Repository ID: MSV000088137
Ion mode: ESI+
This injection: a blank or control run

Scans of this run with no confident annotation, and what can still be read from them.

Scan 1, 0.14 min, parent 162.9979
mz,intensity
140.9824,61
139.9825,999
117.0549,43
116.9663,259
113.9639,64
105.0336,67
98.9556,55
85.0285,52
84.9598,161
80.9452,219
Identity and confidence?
Reads as inorganic or metal-containing ion.

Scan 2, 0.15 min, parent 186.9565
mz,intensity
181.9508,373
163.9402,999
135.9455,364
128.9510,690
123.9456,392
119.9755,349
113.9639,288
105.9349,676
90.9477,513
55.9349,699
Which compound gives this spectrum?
Reads as inorganic or metal-containing ion.

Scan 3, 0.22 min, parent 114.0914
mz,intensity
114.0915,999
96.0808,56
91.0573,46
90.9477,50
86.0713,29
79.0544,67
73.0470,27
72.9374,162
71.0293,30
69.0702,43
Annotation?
The ion is C6H12NO+. A better scan would help confirm this.

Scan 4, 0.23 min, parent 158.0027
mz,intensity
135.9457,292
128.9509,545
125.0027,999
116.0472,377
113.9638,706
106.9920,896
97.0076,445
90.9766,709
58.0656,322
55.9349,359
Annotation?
Reads as inorganic or metal-containing ion. A better scan would help confirm this.

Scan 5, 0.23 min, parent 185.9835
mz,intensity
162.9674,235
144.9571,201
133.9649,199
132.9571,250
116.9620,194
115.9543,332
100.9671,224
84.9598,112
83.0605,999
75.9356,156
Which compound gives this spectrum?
Reads as inorganic or metal-containing ion.

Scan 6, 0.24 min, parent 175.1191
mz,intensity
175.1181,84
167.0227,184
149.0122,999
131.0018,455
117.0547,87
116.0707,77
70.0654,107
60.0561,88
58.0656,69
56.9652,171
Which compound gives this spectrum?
Best ion formula, uncertain: C6H15N4O2+. Some main peaks are unassigned, so the spectrum may be mixed.

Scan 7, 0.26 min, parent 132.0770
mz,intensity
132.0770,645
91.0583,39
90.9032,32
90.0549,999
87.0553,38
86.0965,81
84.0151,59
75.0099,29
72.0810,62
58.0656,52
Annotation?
[M+H]+ of C4H9N3O2, probably Creatine, CN(CC(=O)O)C(=N)N.
Structure candidates for C4H9N3O2 [M+H]+, most likely first: Creatine, CN(CC(=O)O)C(=N)N, p=0.86 | none of these, p=0.14
Fragment ions: m/z 58.0656 C3H8N+ loss of CH2N2O2 | m/z 90.0549 C3H8NO2+ loss of CH2N2 | m/z 132.0770 C4H10N3O2+ precursor

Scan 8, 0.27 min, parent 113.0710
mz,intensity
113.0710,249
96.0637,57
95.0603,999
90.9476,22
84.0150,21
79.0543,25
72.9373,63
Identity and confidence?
Best ion formula, uncertain: C5H9N2O+. This spectrum alone may not be enough to confirm it.
Structure candidates for C5H8N2O [M+H]+, most likely first: OCCc1c[nH]cn1, p=0.18 | none of these, p=0.82
Fragment ions: m/z 95.0603 C5H7N2+ loss of H2O | m/z 113.0710 C5H9N2O+ precursor

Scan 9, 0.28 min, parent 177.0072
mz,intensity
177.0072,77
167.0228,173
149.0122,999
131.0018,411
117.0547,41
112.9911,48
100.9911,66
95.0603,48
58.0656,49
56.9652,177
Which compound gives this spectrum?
Reads as calcium adduct ion (CaC4H9O5+).

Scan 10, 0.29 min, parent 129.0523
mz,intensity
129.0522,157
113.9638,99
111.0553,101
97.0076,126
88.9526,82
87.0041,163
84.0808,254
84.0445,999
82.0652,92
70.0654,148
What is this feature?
Small ions: 84.0445 C4H6NO+. Possible markers: 84.0445 (glutamate or glutamine fragment).

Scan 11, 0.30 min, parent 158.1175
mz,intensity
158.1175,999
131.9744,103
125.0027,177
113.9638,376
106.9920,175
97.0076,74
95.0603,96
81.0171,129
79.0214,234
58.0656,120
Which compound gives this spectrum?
Best ion formula, uncertain: C8H16NO2+.

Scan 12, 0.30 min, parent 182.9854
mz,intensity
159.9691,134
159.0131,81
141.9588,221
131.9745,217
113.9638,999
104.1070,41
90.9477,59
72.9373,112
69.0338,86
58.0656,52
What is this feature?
Reads as inorganic or metal-containing ion.

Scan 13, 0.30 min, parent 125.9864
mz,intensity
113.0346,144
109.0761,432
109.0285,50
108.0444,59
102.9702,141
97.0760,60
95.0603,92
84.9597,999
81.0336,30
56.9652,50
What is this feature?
Reads as calcium adduct ion (CaC3H4NO2+).

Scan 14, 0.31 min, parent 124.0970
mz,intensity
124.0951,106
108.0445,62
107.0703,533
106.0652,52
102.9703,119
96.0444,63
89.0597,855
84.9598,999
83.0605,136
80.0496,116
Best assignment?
The ion is C4H14NO3+.
Fragment ions: m/z 89.0597 C4H9O2+ loss of H2O + NH3 | m/z 107.0703 C4H11O3+ loss of NH3

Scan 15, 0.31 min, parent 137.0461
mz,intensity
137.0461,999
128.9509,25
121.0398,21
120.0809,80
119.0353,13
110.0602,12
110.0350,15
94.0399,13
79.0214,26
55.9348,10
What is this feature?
The ion is C5H5N4O+. A better scan would help confirm this.
